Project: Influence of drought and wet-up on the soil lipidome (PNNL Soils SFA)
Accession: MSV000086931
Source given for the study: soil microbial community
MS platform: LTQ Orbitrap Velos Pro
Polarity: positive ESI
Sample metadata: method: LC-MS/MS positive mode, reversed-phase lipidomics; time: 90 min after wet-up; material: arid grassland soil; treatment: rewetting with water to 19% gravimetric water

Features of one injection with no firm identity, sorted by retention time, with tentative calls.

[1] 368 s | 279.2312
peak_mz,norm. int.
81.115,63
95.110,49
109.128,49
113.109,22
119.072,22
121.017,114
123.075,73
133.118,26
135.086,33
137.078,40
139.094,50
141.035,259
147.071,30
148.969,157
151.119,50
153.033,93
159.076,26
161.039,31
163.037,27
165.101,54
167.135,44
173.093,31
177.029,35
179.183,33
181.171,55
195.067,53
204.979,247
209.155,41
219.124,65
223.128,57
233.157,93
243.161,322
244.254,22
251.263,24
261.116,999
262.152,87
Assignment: The ion is C18H31O2+. This scan alone may not settle the call. Some main peaks are unassigned, so the spectrum may be mixed.

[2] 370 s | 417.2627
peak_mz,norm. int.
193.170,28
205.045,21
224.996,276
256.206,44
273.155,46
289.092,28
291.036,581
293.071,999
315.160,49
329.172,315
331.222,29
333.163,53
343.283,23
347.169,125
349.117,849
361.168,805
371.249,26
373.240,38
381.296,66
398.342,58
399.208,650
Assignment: The ion is C25H37O5+. This scan alone may not settle the call. Some main peaks are unassigned, so the spectrum may be mixed.

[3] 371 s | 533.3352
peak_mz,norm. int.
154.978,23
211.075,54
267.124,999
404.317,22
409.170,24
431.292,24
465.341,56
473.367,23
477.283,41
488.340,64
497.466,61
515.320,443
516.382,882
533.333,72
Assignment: The ion is C24H55O8P2+. This scan alone may not settle the call.

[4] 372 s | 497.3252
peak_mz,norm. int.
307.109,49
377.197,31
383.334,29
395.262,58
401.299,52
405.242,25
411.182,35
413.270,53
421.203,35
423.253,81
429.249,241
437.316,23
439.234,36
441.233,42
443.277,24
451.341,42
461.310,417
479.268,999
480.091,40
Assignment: The ion is C31H45O5+. This scan alone may not settle the call. Some main peaks are unassigned, so the spectrum may be mixed.

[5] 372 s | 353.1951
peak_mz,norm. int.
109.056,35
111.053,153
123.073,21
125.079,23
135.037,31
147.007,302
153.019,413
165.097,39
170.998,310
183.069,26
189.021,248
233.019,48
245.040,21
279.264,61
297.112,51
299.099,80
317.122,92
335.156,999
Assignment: The ion is C19H29O6+. This scan alone may not settle the call. Some main peaks are unassigned, so the spectrum may be mixed.

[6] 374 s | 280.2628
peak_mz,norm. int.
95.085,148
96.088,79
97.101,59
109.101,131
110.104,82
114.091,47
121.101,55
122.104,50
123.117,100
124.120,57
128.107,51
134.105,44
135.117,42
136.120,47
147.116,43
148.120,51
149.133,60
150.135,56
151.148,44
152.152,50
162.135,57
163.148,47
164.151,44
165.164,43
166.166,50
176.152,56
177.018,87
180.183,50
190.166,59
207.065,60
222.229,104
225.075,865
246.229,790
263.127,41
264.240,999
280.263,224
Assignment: Tentative composition C18H34NO+. Some main peaks are unassigned, so the spectrum may be mixed.

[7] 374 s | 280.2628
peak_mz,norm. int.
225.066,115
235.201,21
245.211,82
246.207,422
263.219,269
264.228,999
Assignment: The ion is C18H34NO+. This scan alone may not settle the call. Some main peaks are unassigned, so the spectrum may be mixed.

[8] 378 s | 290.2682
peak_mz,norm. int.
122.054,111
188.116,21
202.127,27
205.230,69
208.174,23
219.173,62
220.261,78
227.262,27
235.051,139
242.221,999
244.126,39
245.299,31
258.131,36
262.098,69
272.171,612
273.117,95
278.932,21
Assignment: Tentative composition C16H36NO3+. Some main peaks are unassigned, so the spectrum may be mixed.

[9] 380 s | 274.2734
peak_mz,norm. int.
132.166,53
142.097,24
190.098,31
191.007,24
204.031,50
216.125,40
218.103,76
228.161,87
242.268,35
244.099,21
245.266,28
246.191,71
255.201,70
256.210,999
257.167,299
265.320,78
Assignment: Tentative composition C16H36NO2+. Some main peaks are unassigned, so the spectrum may be mixed.

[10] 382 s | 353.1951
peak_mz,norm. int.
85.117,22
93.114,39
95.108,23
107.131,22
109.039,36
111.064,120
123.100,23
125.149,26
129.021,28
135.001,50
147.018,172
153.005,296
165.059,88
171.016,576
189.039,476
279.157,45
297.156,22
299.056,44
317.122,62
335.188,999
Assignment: The ion is C19H29O6+. This scan alone may not settle the call.

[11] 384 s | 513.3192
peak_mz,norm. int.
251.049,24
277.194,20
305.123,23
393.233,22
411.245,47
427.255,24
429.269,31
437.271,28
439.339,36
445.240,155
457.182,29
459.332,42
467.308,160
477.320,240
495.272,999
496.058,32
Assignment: The ion is C31H45O6+. This scan alone may not settle the call. Some main peaks are unassigned, so the spectrum may be mixed.

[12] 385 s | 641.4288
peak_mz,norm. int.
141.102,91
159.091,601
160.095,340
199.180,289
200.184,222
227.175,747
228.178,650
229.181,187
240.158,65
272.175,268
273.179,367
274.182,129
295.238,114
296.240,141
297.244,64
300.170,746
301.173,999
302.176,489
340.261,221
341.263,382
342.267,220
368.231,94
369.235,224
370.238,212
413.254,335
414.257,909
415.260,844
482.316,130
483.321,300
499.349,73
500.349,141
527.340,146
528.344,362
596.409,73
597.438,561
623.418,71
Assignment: Precursor loses CO2 to 597.438. Small ions: 159.091 C10H11N2+, 141.102 C7H13N2O+. Possible markers: 159.091 (tryptophan immonium). No formula scored well. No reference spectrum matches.

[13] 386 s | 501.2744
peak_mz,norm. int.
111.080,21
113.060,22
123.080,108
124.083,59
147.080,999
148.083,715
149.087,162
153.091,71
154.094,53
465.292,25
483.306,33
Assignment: Small ions: 153.091 C9H13O2+, 123.080 C8H11O+. No formula scored well. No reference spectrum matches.

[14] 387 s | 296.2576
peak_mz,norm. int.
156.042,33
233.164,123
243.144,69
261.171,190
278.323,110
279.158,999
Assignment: Tentative composition C18H34NO2+. Some main peaks are unassigned, so the spectrum may be mixed.

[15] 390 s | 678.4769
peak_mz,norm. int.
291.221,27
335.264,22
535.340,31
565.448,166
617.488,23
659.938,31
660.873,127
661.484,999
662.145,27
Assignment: The ion is C35H68NO11+. This scan alone may not settle the call. Some main peaks are unassigned, so the spectrum may be mixed.
